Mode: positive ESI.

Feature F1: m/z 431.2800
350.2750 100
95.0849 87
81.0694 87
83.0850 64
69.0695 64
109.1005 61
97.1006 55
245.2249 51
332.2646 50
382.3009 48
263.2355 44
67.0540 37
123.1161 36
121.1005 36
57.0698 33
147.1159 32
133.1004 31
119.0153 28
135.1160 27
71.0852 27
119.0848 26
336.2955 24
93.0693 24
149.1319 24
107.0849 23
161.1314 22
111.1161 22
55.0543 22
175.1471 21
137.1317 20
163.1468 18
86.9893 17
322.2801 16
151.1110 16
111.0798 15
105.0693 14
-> Fragments with one fitting formula: 163.1468 C12H19+, 161.1314 C12H17+, 151.1110 C10H15O+, 149.1319 C11H17+, 147.1159 C11H15+, 137.1317 C10H17+, 135.1160 C10H15+, 133.1004 C10H13+, 123.1161 C9H15+, 121.1005 C9H13+, 119.0848 C9H11+, 111.1161 C8H15+, 111.0798 C7H11O+, 109.1005 C8H13+, 107.0849 C8H11+, 105.0693 C8H9+, 97.1006 C7H13+, 95.0849 C7H11+, 93.0693 C7H9+, 83.0850 C6H11+, 81.0694 C6H9+, 71.0852 C5H11+, 69.0695 C5H9+, 67.0540 C5H7+, 57.0698 C4H9+, 55.0543 C4H7+. No confident formula. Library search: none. Retention time: 11.1 min.

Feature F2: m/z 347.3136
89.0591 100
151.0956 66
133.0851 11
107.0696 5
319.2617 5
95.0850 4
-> [M+H]+ of C20H42O4; probably 2-[2-(2-tetradecoxyethoxy)ethoxy]ethanol, CCCCCCCCCCCCCCOCCOCCOCCO or a near isomer. Class: Organooxygen compounds. Retention time: 11.2 min.
Assigned peaks: 151.0956 = C6H15O4+ | 107.0696 = C4H11O3+ | 95.0850 = C7H11+
Ranked candidates for C20H42O4 [M+H]+: 2-[2-(2-tetradecoxyethoxy)ethoxy]ethanol, CCCCCCCCCCCCCCOCCOCCOCCO: 0.70 | not listed: 0.30

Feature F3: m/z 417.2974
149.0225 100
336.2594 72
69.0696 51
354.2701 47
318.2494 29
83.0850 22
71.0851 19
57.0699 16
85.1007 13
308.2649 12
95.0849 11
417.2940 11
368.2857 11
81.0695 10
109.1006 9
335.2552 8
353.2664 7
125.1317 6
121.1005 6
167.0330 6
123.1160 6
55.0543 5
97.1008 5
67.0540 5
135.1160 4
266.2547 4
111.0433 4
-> Ion formula probably C26H41O4+. Retention time: 11.2 min.
Assigned peaks: 417.2940 = C26H41O4+ precursor | 353.2664 = C21H37O4+ (C5H4 lost) | 167.0330 = C8H7O4+ | 149.0225 = C8H5O3+ | 135.1160 = C10H15+ | 125.1317 = C9H17+ | 123.1160 = C9H15+ | 121.1005 = C9H13+ | 111.0433 = C6H7O2+ | 109.1006 = C8H13+ | 97.1008 = C7H13+ | 95.0849 = C7H11+ | 85.1007 = C6H13+ | 83.0850 = C6H11+ | 81.0695 = C6H9+ | 71.0851 = C5H11+ | 69.0696 = C5H9+ | 67.0540 = C5H7+ | 57.0699 = C4H9+ | 55.0543 = C4H7+

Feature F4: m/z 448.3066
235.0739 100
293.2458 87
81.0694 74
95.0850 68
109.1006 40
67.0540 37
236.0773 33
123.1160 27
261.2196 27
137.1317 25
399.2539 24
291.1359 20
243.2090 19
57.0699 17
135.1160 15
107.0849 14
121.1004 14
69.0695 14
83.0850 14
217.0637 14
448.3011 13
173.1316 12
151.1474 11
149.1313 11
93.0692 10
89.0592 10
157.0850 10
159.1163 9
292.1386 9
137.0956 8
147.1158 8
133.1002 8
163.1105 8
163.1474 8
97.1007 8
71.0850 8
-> Fragments with one fitting formula: 173.1316 C13H17+, 163.1474 C12H19+, 163.1105 C11H15O+, 159.1163 C12H15+, 157.0850 C8H13O3+, 151.1474 C11H19+, 149.1313 C11H17+, 147.1158 C11H15+, 137.1317 C10H17+, 137.0956 C9H13O+, 135.1160 C10H15+, 133.1002 C10H13+, 123.1160 C9H15+, 121.1004 C9H13+, 109.1006 C8H13+, 107.0849 C8H11+, 97.1007 C7H13+, 95.0850 C7H11+, 93.0692 C7H9+, 89.0592 C4H9O2+, 83.0850 C6H11+, 81.0694 C6H9+, 71.0850 C5H11+, 69.0695 C5H9+, 67.0540 C5H7+, 57.0699 C4H9+. Formula candidates: C23H46NO5S+ 0.46. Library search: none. Retention time: 11.2 min.

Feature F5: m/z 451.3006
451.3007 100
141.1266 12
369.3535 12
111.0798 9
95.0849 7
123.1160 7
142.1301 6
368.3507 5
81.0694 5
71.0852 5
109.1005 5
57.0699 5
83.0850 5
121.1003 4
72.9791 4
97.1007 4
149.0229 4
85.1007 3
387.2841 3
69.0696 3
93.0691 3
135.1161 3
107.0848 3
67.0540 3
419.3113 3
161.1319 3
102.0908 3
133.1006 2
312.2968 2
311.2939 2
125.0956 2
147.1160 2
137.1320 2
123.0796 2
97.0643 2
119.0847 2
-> Likely formula C24H44O6 ([M+Na]+, ion C24H44NaO6+). Class: Fatty Acyls. Another ion of the same compound would help confirm this. Retention time: 11.3 min.
Assigned peaks: 451.3007 = C24H44NaO6+ precursor | 387.2841 = C23H40NaO3+ (CH2O2 + H2O lost) | 161.1319 = C12H17+ | 149.0229 = C8H5O3+ | 147.1160 = C11H15+ | 141.1266 = C9H17O+ | 137.1320 = C10H17+ | 135.1161 = C10H15+ | 133.1006 = C10H13+ | 125.0956 = C8H13O+ | 123.1160 = C9H15+ | 123.0796 = C8H11O+ | 121.1003 = C9H13+ | 119.0847 = C9H11+ | 111.0798 = C7H11O+ | 109.1005 = C8H13+ | 107.0848 = C8H11+ | 97.1007 = C7H13+ | 97.0643 = C6H9O+ | 95.0849 = C7H11+ | 93.0691 = C7H9+ | 85.1007 = C6H13+ | 83.0850 = C6H11+ | 81.0694 = C6H9+ | 71.0852 = C5H11+ | 69.0696 = C5H9+ | 67.0540 = C5H7+ | 57.0699 = C4H9+

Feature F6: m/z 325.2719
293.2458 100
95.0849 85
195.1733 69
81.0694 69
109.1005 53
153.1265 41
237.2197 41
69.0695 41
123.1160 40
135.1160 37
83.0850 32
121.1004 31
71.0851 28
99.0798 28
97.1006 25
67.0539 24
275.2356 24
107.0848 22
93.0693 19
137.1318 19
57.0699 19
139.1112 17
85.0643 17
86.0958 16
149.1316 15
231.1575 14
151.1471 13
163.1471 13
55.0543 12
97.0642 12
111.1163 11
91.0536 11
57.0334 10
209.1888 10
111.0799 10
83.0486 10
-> Losses from the precursor: CH4O to 293.2458. Fragments with one fitting formula: 163.1471 C12H19+, 153.1265 C10H17O+, 151.1471 C11H19+, 149.1316 C11H17+, 139.1112 C9H15O+, 137.1318 C10H17+, 135.1160 C10H15+, 123.1160 C9H15+, 121.1004 C9H13+, 111.1163 C8H15+, 111.0799 C7H11O+, 109.1005 C8H13+, 107.0848 C8H11+, 99.0798 C6H11O+, 97.1006 C7H13+, 97.0642 C6H9O+, 95.0849 C7H11+, 93.0693 C7H9+, 91.0536 C7H7+, 86.0958 C5H12N+, 85.0643 C5H9O+, 83.0850 C6H11+, 83.0486 C5H7O+, 81.0694 C6H9+, 71.0851 C5H11+, 69.0695 C5H9+, 67.0539 C5H7+, 57.0699 C4H9+, 57.0334 C3H5O+, 55.0543 C4H7+. No confident formula. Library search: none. Retention time: 11.3 min.

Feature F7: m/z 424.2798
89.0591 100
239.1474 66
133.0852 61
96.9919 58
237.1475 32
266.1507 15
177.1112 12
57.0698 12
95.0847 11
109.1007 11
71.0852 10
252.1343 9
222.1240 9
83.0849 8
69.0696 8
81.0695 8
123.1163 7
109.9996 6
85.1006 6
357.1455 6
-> Formula candidates: C20H43NO6P+ 0.72. If right, neutral C20H42NO6P, [M+H]+. Under C20H43NO6P+: fragments: 266.1507 C11H25NO4P+, 252.1343 C10H23NO4P+, 222.1240 C9H21NO3P+, 133.0852 C6H13O3+, 123.1163 C9H15+, 109.9996 CH5NO3P+, 109.1007 C8H13+, 96.9919 C4HO3+, 95.0847 C7H11+, 89.0591 C4H9O2+, 85.1006 C6H13+, 83.0849 C6H11+, 81.0695 C6H9+, 71.0852 C5H11+, 69.0696 C5H9+, 57.0698 C4H9+. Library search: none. Retention time: 11.3 min.

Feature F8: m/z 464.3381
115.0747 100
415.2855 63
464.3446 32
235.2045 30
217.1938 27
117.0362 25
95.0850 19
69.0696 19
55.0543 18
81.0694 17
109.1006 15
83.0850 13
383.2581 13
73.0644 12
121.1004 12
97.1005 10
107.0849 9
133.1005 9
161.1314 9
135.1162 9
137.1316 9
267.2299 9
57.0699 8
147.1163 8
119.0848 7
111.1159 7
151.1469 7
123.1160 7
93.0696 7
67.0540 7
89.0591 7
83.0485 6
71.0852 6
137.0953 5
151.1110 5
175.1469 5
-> Likely formula C24H46O5S ([M+NH4]+, ion C24H50NO5S+). Retention time: 11.4 min.
Assigned peaks: 415.2855 = C23H43O4S+ (CH7NO lost) | 383.2581 = C22H39O3S+ (C2H11NO2 lost) | 267.2299 = C17H31O2+ | 235.2045 = C16H27O+ | 217.1938 = C16H25+ | 175.1469 = C13H19+ | 161.1314 = C12H17+ | 151.1469 = C11H19+ | 151.1110 = C10H15O+ | 147.1163 = C11H15+ | 137.1316 = C10H17+ | 137.0953 = C9H13O+ | 135.1162 = C10H15+ | 133.1005 = C10H13+ | 123.1160 = C9H15+ | 121.1004 = C9H13+ | 119.0848 = C9H11+ | 117.0362 = C5H9OS+ | 115.0747 = C6H11O2+ | 111.1159 = C8H15+ | 109.1006 = C8H13+ | 107.0849 = C8H11+ | 97.1005 = C7H13+ | 95.0850 = C7H11+ | 93.0696 = C7H9+ | 83.0850 = C6H11+ | 83.0485 = C5H7O+ | 81.0694 = C6H9+ | 73.0644 = C4H9O+ | 71.0852 = C5H11+ | 69.0696 = C5H9+ | 67.0540 = C5H7+ | 57.0699 = C4H9+ | 55.0543 = C4H7+

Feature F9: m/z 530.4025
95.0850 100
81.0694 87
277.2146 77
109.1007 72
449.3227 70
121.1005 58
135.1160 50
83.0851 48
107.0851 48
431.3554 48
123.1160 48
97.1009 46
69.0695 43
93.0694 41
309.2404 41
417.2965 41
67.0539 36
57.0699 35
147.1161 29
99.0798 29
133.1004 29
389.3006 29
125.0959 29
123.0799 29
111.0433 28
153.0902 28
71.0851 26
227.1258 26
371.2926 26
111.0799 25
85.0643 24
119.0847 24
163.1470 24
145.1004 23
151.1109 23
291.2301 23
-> Likely formula C29H52O7 ([M+NH4]+, ion C29H56NO7+). This scan alone may not settle the call. Retention time: 11.4 min.
Assigned peaks: 449.3227 = C27H45O5+ (C2H11NO2 lost) | 417.2965 = C26H41O4+ | 309.2404 = C19H33O3+ | 291.2301 = C19H31O2+ | 277.2146 = C18H29O2+ | 227.1258 = C12H19O4+ | 163.1470 = C12H19+ | 153.0902 = C9H13O2+ | 151.1109 = C10H15O+ | 147.1161 = C11H15+ | 145.1004 = C11H13+ | 135.1160 = C10H15+ | 133.1004 = C10H13+ | 125.0959 = C8H13O+ | 123.1160 = C9H15+ | 123.0799 = C8H11O+ | 121.1005 = C9H13+ | 119.0847 = C9H11+ | 111.0799 = C7H11O+ | 111.0433 = C6H7O2+ | 109.1007 = C8H13+ | 107.0851 = C8H11+ | 99.0798 = C6H11O+ | 97.1009 = C7H13+ | 95.0850 = C7H11+ | 93.0694 = C7H9+ | 85.0643 = C5H9O+ | 83.0851 = C6H11+ | 81.0694 = C6H9+ | 71.0851 = C5H11+ | 69.0695 = C5H9+ | 67.0539 = C5H7+ | 57.0699 = C4H9+

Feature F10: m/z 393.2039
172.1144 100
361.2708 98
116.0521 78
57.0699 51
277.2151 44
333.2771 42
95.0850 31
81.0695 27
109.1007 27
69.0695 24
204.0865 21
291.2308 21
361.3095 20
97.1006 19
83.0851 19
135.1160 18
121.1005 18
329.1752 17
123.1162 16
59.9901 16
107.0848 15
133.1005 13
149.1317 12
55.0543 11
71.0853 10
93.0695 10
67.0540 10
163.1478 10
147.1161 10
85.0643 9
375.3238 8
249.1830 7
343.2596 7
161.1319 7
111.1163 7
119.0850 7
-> Likely formula C18H36N2OS3 ([M+H]+, ion C18H37N2OS3+). This scan alone may not settle the call. Retention time: 11.4 min.
Assigned peaks: 204.0865 = C9H18NS2+ | 172.1144 = C9H18NS+ | 163.1478 = C12H19+ | 161.1319 = C12H17+ | 149.1317 = C11H17+ | 147.1161 = C11H15+ | 135.1160 = C10H15+ | 133.1005 = C10H13+ | 123.1162 = C9H15+ | 121.1005 = C9H13+ | 119.0850 = C9H11+ | 116.0521 = C5H10NS+ | 111.1163 = C8H15+ | 109.1007 = C8H13+ | 107.0848 = C8H11+ | 97.1006 = C7H13+ | 95.0850 = C7H11+ | 93.0695 = C7H9+ | 85.0643 = C5H9O+ | 83.0851 = C6H11+ | 81.0695 = C6H9+ | 71.0853 = C5H11+ | 69.0695 = C5H9+ | 67.0540 = C5H7+ | 59.9901 = CH2NS+ | 57.0699 = C4H9+ | 55.0543 = C4H7+
Ranked candidates for C18H36N2OS3 [M+H]+: CCCCN(CCCC)C(=O)SSC(=S)N(CCCC)CCCC (in silico): 0.13 | not listed: 0.87

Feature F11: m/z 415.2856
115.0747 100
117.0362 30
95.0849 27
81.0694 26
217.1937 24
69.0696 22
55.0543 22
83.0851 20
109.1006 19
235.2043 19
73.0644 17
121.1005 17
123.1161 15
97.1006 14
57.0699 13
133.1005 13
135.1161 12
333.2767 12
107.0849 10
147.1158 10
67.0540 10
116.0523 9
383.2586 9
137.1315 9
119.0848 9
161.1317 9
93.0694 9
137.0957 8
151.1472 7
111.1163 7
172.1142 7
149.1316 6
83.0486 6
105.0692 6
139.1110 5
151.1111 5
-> Formula candidates: C23H43O4S+ 0.53. Under C23H43O4S+: main product ions: 383.2586 C22H39O3S+, 333.2767 C22H37O2+, 235.2043 C16H27O+, 217.1937 C16H25+, 161.1317 C12H17+, 151.1472 C11H19+, 151.1111 C10H15O+, 149.1316 C11H17+, 147.1158 C11H15+, 139.1110 C9H15O+, 137.1315 C10H17+, 137.0957 C9H13O+, 135.1161 C10H15+, 133.1005 C10H13+, 123.1161 C9H15+, 121.1005 C9H13+, 119.0848 C9H11+, 117.0362 C5H9OS+, 115.0747 C6H11O2+, 111.1163 C8H15+, 109.1006 C8H13+, 107.0849 C8H11+, 105.0692 C8H9+, 97.1006 C7H13+, 95.0849 C7H11+, 93.0694 C7H9+, 83.0851 C6H11+, 83.0486 C5H7O+, 81.0694 C6H9+, 73.0644 C4H9O+, 69.0696 C5H9+, 67.0540 C5H7+, 57.0699 C4H9+, 55.0543 C4H7+. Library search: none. Retention time: 11.4 min.

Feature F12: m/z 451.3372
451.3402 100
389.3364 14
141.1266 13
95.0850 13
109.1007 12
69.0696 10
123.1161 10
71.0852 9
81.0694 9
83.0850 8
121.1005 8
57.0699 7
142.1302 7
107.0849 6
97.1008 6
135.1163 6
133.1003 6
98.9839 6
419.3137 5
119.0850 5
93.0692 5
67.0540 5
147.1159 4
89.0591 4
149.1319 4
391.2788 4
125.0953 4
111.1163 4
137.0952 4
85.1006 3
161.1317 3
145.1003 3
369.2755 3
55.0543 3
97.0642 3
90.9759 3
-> Fragments with one fitting formula: 161.1317 C12H17+, 149.1319 C11H17+, 147.1159 C11H15+, 145.1003 C11H13+, 141.1266 C9H17O+, 137.0952 C9H13O+, 135.1163 C10H15+, 133.1003 C10H13+, 125.0953 C8H13O+, 123.1161 C9H15+, 121.1005 C9H13+, 119.0850 C9H11+, 111.1163 C8H15+, 109.1007 C8H13+, 107.0849 C8H11+, 97.1008 C7H13+, 97.0642 C6H9O+, 95.0850 C7H11+, 93.0692 C7H9+, 89.0591 C4H9O2+, 85.1006 C6H13+, 83.0850 C6H11+, 81.0694 C6H9+, 71.0852 C5H11+, 69.0696 C5H9+, 67.0540 C5H7+, 57.0699 C4H9+, 55.0543 C4H7+. Formula candidates: C25H48NaO5+ 0.10. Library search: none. Retention time: 11.4 min.

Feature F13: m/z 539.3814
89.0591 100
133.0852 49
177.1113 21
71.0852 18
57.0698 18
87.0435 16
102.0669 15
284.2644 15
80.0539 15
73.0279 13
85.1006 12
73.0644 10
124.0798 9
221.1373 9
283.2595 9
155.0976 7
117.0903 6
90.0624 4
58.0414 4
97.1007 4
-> Fragments with one fitting formula: 133.0852 C6H13O3+, 117.0903 C6H13O2+, 89.0591 C4H9O2+, 87.0435 C4H7O2+, 85.1006 C6H13+, 73.0644 C4H9O+, 73.0279 C3H5O2+, 71.0852 C5H11+, 57.0698 C4H9+. No confident formula. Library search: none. Retention time: 11.4 min.

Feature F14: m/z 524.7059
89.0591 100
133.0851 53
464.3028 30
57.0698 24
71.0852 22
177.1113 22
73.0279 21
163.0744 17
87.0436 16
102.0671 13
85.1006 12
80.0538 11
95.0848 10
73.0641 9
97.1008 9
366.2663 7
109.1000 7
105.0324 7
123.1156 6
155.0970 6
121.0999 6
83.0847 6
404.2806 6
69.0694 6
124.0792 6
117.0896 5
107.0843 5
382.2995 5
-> Fragments with one fitting formula: 133.0851 C6H13O3+, 97.1008 C7H13+, 95.0848 C7H11+, 89.0591 C4H9O2+, 87.0436 C4H7O2+, 85.1006 C6H13+, 83.0847 C6H11+, 73.0641 C4H9O+, 73.0279 C3H5O2+, 71.0852 C5H11+, 69.0694 C5H9+, 57.0698 C4H9+. No confident formula. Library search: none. Retention time: 11.5 min.

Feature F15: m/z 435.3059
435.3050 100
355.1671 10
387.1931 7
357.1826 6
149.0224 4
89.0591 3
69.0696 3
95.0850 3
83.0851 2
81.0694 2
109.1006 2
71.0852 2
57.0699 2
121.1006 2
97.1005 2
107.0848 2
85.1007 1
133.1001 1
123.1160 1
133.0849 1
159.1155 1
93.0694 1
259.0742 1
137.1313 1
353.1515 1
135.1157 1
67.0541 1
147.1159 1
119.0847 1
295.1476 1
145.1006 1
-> Likely formula C24H44O5 ([M+Na]+, ion C24H44NaO5+). Another ion of the same compound would help confirm this. Retention time: 11.5 min.
Assigned peaks: 435.3050 = C24H44NaO5+ precursor | 159.1155 = C12H15+ | 147.1159 = C11H15+ | 145.1006 = C11H13+ | 137.1313 = C10H17+ | 135.1157 = C10H15+ | 133.1001 = C10H13+ | 123.1160 = C9H15+ | 121.1006 = C9H13+ | 119.0847 = C9H11+ | 109.1006 = C8H13+ | 107.0848 = C8H11+ | 97.1005 = C7H13+ | 95.0850 = C7H11+ | 93.0694 = C7H9+ | 85.1007 = C6H13+ | 83.0851 = C6H11+ | 81.0694 = C6H9+ | 71.0852 = C5H11+ | 69.0696 = C5H9+ | 67.0541 = C5H7+ | 57.0699 = C4H9+

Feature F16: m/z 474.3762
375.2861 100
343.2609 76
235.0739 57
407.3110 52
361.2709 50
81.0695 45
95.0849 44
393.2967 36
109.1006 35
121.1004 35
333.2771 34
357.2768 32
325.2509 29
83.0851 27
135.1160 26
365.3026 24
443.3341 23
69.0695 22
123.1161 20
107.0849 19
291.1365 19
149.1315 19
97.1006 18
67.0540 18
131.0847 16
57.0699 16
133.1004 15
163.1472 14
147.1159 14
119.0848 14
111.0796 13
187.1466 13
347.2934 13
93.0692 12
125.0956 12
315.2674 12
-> Likely formula C26H48O6 ([M+NH4]+, ion C26H52NO6+). This scan alone may not settle the call. Retention time: 11.5 min.
Assigned peaks: 443.3341 = C25H47O6+ (CH5N lost) | 393.2967 = C24H41O4+ (C2H11NO2 lost) | 365.3026 = C23H41O3+ | 361.2709 = C23H37O3+ | 357.2768 = C24H37O2+ | 347.2934 = C23H39O2+ | 343.2609 = C23H35O2+ | 187.1466 = C14H19+ | 163.1472 = C12H19+ | 149.1315 = C11H17+ | 147.1159 = C11H15+ | 135.1160 = C10H15+ | 133.1004 = C10H13+ | 131.0847 = C10H11+ | 125.0956 = C8H13O+ | 123.1161 = C9H15+ | 121.1004 = C9H13+ | 119.0848 = C9H11+ | 111.0796 = C7H11O+ | 109.1006 = C8H13+ | 107.0849 = C8H11+ | 97.1006 = C7H13+ | 95.0849 = C7H11+ | 93.0692 = C7H9+ | 83.0851 = C6H11+ | 81.0695 = C6H9+ | 69.0695 = C5H9+ | 67.0540 = C5H7+ | 57.0699 = C4H9+

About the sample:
Listed for the study as a whole: environmental samples, Synechococcus
Acquired on: Q Exactive Plus
Preparation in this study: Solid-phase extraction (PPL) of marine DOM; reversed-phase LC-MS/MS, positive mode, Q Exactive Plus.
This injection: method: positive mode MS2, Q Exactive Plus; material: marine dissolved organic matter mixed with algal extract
Study: DOM Inter-Laboratory-LCMS-2021-Lab030
Tags: DOM, Interlab study
Repository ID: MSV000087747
